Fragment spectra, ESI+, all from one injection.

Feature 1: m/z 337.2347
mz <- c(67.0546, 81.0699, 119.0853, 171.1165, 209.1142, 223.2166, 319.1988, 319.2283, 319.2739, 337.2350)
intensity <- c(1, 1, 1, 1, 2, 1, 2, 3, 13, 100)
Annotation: Tentative composition C18H34NaO4+. A better scan would help confirm this. Retention time: 5.1 min.

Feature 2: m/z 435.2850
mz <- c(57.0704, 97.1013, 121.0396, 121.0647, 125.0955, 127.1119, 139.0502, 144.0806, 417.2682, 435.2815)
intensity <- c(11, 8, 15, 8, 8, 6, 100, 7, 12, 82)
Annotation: Low-mass fragments fit 144.0806 C10H10N+, 139.0502 C6H7N2O2+, 127.1119 C8H15O+, 121.0647 C8H9O+, 97.1013 C7H13+. Tentative formulas, best first: C24H39N2O5+ (61% of fragment height). Retention time: 5.1 min.

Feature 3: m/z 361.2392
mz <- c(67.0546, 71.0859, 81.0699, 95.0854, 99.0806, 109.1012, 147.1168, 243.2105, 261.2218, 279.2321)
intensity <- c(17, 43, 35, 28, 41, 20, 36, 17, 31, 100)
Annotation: Tentative composition C22H33O4+. (p = 0.70). Retention time: 5.1 min.
Peak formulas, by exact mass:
- m/z 67.0546 C5H7+
- m/z 71.0859 C5H11+
- m/z 81.0699 C6H9+
- m/z 95.0854 C7H11+
- m/z 99.0806 C6H11O+
- m/z 109.1012 C8H13+
- m/z 147.1168 C11H15+
- m/z 243.2105 C18H27+
- m/z 261.2218 C18H29O+
- m/z 279.2321 C18H31O2+ (C4H2O2 lost)

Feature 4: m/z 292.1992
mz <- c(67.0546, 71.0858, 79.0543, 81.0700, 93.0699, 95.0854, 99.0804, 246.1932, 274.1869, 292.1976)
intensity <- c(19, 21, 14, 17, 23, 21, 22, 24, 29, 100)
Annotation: Tentative composition C18H27O3+. What was isolated is the M+1 isotope of that ion. (p = 0.86). Retention time: 5.2 min.

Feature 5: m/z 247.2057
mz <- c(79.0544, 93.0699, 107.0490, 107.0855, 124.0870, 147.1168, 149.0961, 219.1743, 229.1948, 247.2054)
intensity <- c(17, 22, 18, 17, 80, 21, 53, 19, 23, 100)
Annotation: Ion formula C17H27O+; adduct and structure open. (p = 1.00). Retention time: 5.3 min.
Peak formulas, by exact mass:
- m/z 79.0544 C6H7+
- m/z 93.0699 C7H9+
- m/z 107.0490 C7H7O+
- m/z 107.0855 C8H11+
- m/z 147.1168 C11H15+
- m/z 149.0961 C10H13O+ (C7H14 lost)
- m/z 219.1743 C15H23O+ (C2H4 lost)
- m/z 229.1948 C17H25+ (H2O lost)
- m/z 247.2054 C17H27O+ (precursor)

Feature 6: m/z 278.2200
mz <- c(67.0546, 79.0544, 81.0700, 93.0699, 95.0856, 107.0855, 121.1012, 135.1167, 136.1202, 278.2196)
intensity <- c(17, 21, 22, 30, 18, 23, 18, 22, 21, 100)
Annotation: Ion formula C18H29O2+; adduct and structure open. Likely class: Fatty Acyls. What was isolated is the M+1 isotope of that ion. (p = 0.98). Retention time: 5.3 min.

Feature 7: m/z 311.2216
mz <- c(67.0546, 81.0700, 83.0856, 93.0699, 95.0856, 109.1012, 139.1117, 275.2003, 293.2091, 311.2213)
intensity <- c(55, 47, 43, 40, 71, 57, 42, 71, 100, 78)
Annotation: Ion formula C18H31O4+; adduct and structure open. (p = 1.00). Retention time: 5.3 min.
Peak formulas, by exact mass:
- m/z 67.0546 C5H7+
- m/z 81.0700 C6H9+
- m/z 83.0856 C6H11+
- m/z 93.0699 C7H9+
- m/z 95.0856 C7H11+
- m/z 109.1012 C8H13+
- m/z 139.1117 C9H15O+
- m/z 275.2003 C18H27O2+ (2 H2O lost)
- m/z 311.2213 C18H31O4+ (precursor)

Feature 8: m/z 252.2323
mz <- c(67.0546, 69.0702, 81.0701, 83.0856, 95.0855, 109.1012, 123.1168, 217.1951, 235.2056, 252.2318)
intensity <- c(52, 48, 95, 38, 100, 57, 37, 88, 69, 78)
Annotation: Tentatively the lipid FA 16:2 amide (C16H29NO, [M+H]+). (p = 0.55). Retention time: 5.3 min.
Peak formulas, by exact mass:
- m/z 67.0546 C5H7+
- m/z 69.0702 C5H9+
- m/z 81.0701 C6H9+
- m/z 83.0856 C6H11+
- m/z 95.0855 C7H11+
- m/z 109.1012 C8H13+
- m/z 123.1168 C9H15+
- m/z 217.1951 C16H25+ (H2O + NH3 lost)
- m/z 235.2056 C16H27O+ (NH3 lost)
- m/z 252.2318 C16H30NO+ (precursor)

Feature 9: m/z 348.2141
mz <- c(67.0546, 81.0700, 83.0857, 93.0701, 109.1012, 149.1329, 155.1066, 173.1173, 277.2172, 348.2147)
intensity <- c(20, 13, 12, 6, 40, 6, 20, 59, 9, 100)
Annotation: Low-mass fragments fit 173.1173 C9H17O3+, 155.1066 C9H15O2+, 149.1329 C11H17+, 109.1012 C8H13+, 93.0701 C7H9+, 83.0857 C6H11+, 81.0700 C6H9+, 67.0546 C5H7+. Retention time: 5.4 min.

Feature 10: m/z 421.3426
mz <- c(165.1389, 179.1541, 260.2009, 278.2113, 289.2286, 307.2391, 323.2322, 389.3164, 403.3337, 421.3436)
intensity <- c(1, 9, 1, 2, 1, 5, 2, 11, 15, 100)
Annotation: Ion formula C25H45N2O3+; adduct and structure open. (p = 0.97). Retention time: 5.4 min.
Peak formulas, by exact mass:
- m/z 165.1389 C10H17N2+
- m/z 179.1541 C11H19N2+
- m/z 260.2009 C17H26NO+
- m/z 278.2113 C17H28NO2+
- m/z 323.2322 C18H31N2O3+ (C7H14 lost)
- m/z 389.3164 C24H41N2O2+ (CH4O lost)
- m/z 421.3436 C25H45N2O3+ (precursor)

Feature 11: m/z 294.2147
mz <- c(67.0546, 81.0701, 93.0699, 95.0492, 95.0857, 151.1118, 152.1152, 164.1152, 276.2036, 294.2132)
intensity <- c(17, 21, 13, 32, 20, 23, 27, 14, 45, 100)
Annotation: Ion formula C18H29O3+; adduct and structure open. Likely class: Fatty Acyls. What was isolated is the M+1 isotope of that ion. (p = 0.98). Retention time: 5.4 min.

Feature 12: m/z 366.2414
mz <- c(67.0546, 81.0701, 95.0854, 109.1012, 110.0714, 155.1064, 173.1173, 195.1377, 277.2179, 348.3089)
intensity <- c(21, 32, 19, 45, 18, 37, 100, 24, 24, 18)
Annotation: Tentative composition C24H32NO2+. A better scan would help confirm this. (p = 0.60). Retention time: 5.4 min.
Peak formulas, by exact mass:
- m/z 67.0546 C5H7+
- m/z 81.0701 C6H9+
- m/z 95.0854 C7H11+
- m/z 109.1012 C8H13+
- m/z 155.1064 C9H15O2+
- m/z 195.1377 C12H19O2+

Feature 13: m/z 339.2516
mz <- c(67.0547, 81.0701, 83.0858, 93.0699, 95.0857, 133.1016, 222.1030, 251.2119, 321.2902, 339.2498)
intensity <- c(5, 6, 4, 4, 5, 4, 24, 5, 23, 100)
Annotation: Low-mass fragments fit 133.1016 C10H13+, 95.0857 C7H11+, 93.0699 C7H9+, 83.0858 C6H11+, 81.0701 C6H9+. Retention time: 5.4 min.

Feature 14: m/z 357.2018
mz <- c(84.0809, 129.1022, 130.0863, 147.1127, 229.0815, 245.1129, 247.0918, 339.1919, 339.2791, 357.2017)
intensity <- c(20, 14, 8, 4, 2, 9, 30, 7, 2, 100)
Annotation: Ion C17H29N2O6+, likely [M+H]+ of C17H28N2O6; structure open. Likely class: Carboxylic acids and derivatives. (p = 0.80). Retention time: 5.5 min.
Candidates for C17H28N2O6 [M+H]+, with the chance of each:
- C=C(C)C=CC(O)C(O)C(O)C(OC)C(=O)NC1CCCCNC1=O 7%
- COC(C(=O)NC1CCCCNC1=O)C(O)C(O)C(O)C#CC(C)C 6%
- none of these 87%
Peak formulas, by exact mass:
- m/z 84.0809 C5H10N+
- m/z 129.1022 C6H13N2O+
- m/z 130.0863 C6H12NO2+
- m/z 147.1127 C6H15N2O2+
- m/z 229.0815 C9H13N2O5+
- m/z 245.1129 C10H17N2O5+
- m/z 247.0918 C9H15N2O6+
- m/z 339.1919 C17H27N2O5+ (H2O lost)
- m/z 357.2017 C17H29N2O6+ (precursor)

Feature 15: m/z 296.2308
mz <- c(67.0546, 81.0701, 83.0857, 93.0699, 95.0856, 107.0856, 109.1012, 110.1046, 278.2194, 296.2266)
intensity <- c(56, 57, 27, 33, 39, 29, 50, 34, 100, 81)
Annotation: Ion formula C18H31O3+; adduct and structure open. What was isolated is the M+1 isotope of that ion. (p = 0.98). Retention time: 5.5 min.

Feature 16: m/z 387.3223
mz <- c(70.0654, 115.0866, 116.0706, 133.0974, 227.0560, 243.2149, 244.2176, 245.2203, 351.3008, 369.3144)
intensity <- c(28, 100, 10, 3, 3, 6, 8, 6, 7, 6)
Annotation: [M+H]+ of C21H42N2O4; a weak lead is 3-hydroxyhexadecanoyl ornithine, CCCCCCCCCCCCCC(O)CC(=O)NC(CCCN)C(=O)O or something close to it. Likely class: Carboxylic acids and derivatives. (p = 0.55). Retention time: 5.5 min.
Candidates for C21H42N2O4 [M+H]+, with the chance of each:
- 3-hydroxyhexadecanoyl ornithine, CCCCCCCCCCCCCC(O)CC(=O)NC(CCCN)C(=O)O 55%
- none of these 45%
Peak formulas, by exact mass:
- m/z 70.0654 C4H8N+
- m/z 115.0866 C5H11N2O+
- m/z 116.0706 C5H10NO2+
- m/z 351.3008 C21H39N2O2+ (2 H2O lost)

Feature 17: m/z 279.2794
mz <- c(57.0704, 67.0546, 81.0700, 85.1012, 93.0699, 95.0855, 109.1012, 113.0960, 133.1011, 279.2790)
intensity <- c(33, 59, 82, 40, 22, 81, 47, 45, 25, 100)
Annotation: Tentative composition C18H35N2+. (p = 0.53). Retention time: 5.6 min.
Peak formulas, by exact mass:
- m/z 57.0704 C4H9+
- m/z 67.0546 C5H7+
- m/z 81.0700 C6H9+
- m/z 85.1012 C6H13+
- m/z 93.0699 C7H9+
- m/z 95.0855 C7H11+
- m/z 109.1012 C8H13+
- m/z 133.1011 C10H13+
- m/z 279.2790 C18H35N2+ (precursor)

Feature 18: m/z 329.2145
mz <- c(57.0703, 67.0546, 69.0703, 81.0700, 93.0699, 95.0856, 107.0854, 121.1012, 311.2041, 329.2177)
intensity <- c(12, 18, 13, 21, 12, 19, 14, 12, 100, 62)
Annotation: Mass differences fit H2O to 311.2041. Tentative formulas, best first: C18H33O3S+ (92% of fragment height). Assuming C18H33O3S+: main product ions: 311.2041 C18H31O2S+, 107.0854 C8H11+, 95.0856 C7H11+, 93.0699 C7H9+, 81.0700 C6H9+, 69.0703 C5H9+, 67.0546 C5H7+, 57.0703 C4H9+. Retention time: 5.6 min.

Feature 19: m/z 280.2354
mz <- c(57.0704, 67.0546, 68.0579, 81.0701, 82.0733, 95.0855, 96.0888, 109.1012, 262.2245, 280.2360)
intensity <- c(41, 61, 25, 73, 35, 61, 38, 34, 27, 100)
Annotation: Ion formula C18H31O2+; adduct and structure open. Likely class: Fatty Acyls. What was isolated is the M+1 isotope of that ion. (p = 0.98). Retention time: 5.7 min.

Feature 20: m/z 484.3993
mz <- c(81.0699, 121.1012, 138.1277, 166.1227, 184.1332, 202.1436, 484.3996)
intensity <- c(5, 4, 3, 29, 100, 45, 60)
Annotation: Tentative composition C28H54NO5+. (p = 0.70). Retention time: 5.7 min.
Peak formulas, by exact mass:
- m/z 81.0699 C6H9+
- m/z 166.1227 C10H16NO+
- m/z 184.1332 C10H18NO2+
- m/z 202.1436 C10H20NO3+
- m/z 484.3996 C28H54NO5+ (precursor)

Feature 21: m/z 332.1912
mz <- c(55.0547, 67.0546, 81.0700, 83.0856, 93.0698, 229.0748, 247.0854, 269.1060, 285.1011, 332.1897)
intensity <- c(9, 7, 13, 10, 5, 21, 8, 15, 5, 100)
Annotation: Low-mass fragments fit 93.0698 C7H9+, 83.0856 C6H11+, 81.0700 C6H9+, 67.0546 C5H7+. Retention time: 5.7 min.

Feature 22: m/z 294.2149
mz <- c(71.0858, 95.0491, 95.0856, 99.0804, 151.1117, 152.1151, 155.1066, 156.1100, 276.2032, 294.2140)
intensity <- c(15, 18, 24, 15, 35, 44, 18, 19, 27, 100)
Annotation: Ion formula C18H29O3+; adduct and structure open. What was isolated is the M+1 isotope of that ion. (p = 0.94). Retention time: 5.8 min.

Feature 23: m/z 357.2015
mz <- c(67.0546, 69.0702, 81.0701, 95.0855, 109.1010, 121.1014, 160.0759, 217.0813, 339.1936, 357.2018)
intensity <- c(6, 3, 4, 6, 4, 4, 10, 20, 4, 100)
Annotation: Low-mass fragments fit 109.1010 C8H13+, 95.0855 C7H11+, 81.0701 C6H9+, 69.0702 C5H9+, 67.0546 C5H7+. Retention time: 5.8 min.

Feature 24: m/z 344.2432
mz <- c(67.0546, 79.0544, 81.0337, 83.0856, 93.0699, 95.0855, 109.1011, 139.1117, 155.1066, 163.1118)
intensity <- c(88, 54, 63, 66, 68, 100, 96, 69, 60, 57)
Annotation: Tentatively the lipid FA 18:3;O3 (C18H30O5, [M+NH4]+). (p = 0.55). Retention time: 5.8 min.
Peak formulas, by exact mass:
- m/z 67.0546 C5H7+
- m/z 79.0544 C6H7+
- m/z 81.0337 C5H5O+
- m/z 83.0856 C6H11+
- m/z 93.0699 C7H9+
- m/z 95.0855 C7H11+
- m/z 109.1011 C8H13+
- m/z 139.1117 C9H15O+
- m/z 155.1066 C9H15O2+
- m/z 163.1118 C11H15O+

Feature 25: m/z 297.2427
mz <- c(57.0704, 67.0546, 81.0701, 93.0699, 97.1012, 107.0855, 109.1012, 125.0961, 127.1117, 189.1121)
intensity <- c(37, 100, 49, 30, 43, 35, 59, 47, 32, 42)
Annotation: Tentatively the lipid FA 18:1;O2 (C18H34O4, [M+H-H2O]+). (p = 0.52). Retention time: 5.9 min.
Peak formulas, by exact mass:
- m/z 57.0704 C4H9+
- m/z 67.0546 C5H7+
- m/z 81.0701 C6H9+
- m/z 93.0699 C7H9+
- m/z 97.1012 C7H13+
- m/z 107.0855 C8H11+
- m/z 109.1012 C8H13+
- m/z 125.0961 C8H13O+
- m/z 127.1117 C8H15O+

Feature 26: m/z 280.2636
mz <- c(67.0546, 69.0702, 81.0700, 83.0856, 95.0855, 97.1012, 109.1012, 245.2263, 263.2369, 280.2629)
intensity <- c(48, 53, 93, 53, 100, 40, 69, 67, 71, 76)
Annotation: Tentatively the lipid FA 18:2 amide (C18H33NO, [M+H]+). (p = 0.66). Retention time: 5.9 min.
Peak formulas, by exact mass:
- m/z 67.0546 C5H7+
- m/z 69.0702 C5H9+
- m/z 81.0700 C6H9+
- m/z 83.0856 C6H11+
- m/z 95.0855 C7H11+
- m/z 97.1012 C7H13+
- m/z 109.1012 C8H13+
- m/z 245.2263 C18H29+ (H2O + NH3 lost)
- m/z 263.2369 C18H31O+ (NH3 lost)
- m/z 280.2629 C18H34NO+ (precursor)

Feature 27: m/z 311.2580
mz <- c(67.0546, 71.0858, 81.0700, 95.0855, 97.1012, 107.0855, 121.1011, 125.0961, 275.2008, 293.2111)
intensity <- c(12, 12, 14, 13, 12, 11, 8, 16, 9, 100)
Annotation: Ion formula C19H35O3+; adduct and structure open. Some main peaks are unassigned, so the spectrum may be mixed. Retention time: 5.9 min.

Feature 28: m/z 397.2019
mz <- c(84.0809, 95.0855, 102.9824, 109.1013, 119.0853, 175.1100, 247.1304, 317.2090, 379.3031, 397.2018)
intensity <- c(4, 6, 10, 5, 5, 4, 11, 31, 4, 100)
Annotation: Low-mass fragments fit 119.0853 C9H11+, 109.1013 C8H13+, 95.0855 C7H11+, 84.0809 C5H10N+. Retention time: 6.0 min.

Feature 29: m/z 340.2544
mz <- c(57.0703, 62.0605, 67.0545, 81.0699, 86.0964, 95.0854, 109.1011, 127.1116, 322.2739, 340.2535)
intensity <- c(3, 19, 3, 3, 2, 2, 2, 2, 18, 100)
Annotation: Low-mass fragments fit 127.1116 C8H15O+, 109.1011 C8H13+, 95.0854 C7H11+, 86.0964 C5H12N+, 81.0699 C6H9+, 67.0545 C5H7+, 57.0703 C4H9+. Retention time: 6.0 min.

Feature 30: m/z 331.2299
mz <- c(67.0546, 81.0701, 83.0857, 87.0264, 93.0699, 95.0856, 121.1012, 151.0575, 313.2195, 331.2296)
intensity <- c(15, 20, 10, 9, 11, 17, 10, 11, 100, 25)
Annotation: Mass differences fit H2O to 313.2195. Tentative formulas, best first: C18H35O3S+ (96% of fragment height). Assuming C18H35O3S+: peaks explained: 313.2195 C18H33O2S+, 151.0575 C9H11S+, 95.0856 C7H11+, 93.0699 C7H9+, 87.0264 C4H7S+, 83.0857 C6H11+, 81.0701 C6H9+, 67.0546 C5H7+. Retention time: 6.0 min.

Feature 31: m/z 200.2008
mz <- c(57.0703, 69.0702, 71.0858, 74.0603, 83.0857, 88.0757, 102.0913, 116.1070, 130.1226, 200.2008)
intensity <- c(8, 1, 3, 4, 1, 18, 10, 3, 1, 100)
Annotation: Likely Dodecanamide, CCCCCCCCCCCC(N)=O or a close isomer (C12H25NO, [M+H]+). Likely class: Fatty Acyls. (p = 0.76). Retention time: 6.0 min.
Candidates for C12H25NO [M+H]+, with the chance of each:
- Dodecanamide, CCCCCCCCCCCC(N)=O 76%
- none of these 24%
Peak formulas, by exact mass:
- m/z 57.0703 C4H9+
- m/z 69.0702 C5H9+
- m/z 71.0858 C5H11+
- m/z 74.0603 C3H8NO+
- m/z 83.0857 C6H11+
- m/z 88.0757 C4H10NO+
- m/z 102.0913 C5H12NO+ (C7H14 lost)
- m/z 116.1070 C6H14NO+ (C6H12 lost)
- m/z 130.1226 C7H16NO+ (C5H10 lost)
- m/z 200.2008 C12H26NO+ (precursor)

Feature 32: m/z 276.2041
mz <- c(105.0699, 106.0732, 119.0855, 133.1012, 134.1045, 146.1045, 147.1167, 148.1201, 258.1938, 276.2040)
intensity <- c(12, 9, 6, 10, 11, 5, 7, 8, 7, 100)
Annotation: Ion formula C18H27O2+; adduct and structure open. What was isolated is the M+1 isotope of that ion. (p = 0.91). Retention time: 6.0 min.

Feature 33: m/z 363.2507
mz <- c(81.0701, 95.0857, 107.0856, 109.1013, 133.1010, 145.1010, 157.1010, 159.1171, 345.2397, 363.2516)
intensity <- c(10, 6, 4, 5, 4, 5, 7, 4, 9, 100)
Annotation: Tentatively the lipid MG 17:2 (C20H36O4, [M+Na]+). Another ion of the same compound would help confirm this. (p = 0.55). Retention time: 6.1 min.
Peak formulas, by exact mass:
- m/z 81.0701 C6H9+
- m/z 95.0857 C7H11+
- m/z 107.0856 C8H11+
- m/z 109.1013 C8H13+
- m/z 133.1010 C10H13+
- m/z 145.1010 C11H13+
- m/z 157.1010 C12H13+
- m/z 159.1171 C12H15+
- m/z 345.2397 C20H34NaO3+ (H2O lost)
- m/z 363.2516 C20H36NaO4+ (precursor)

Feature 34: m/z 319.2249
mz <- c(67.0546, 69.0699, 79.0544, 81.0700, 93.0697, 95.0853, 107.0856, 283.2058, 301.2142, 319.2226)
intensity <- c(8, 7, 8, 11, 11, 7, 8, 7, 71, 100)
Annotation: Mass differences fit H2O to 301.2142. Low-mass fragments fit 107.0856 C8H11+, 95.0853 C7H11+, 93.0697 C7H9+, 81.0700 C6H9+, 79.0544 C6H7+, 69.0699 C5H9+, 67.0546 C5H7+. Retention time: 6.1 min.

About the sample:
Source given for the study: environmental samples
Instrument: Q Exactive
Run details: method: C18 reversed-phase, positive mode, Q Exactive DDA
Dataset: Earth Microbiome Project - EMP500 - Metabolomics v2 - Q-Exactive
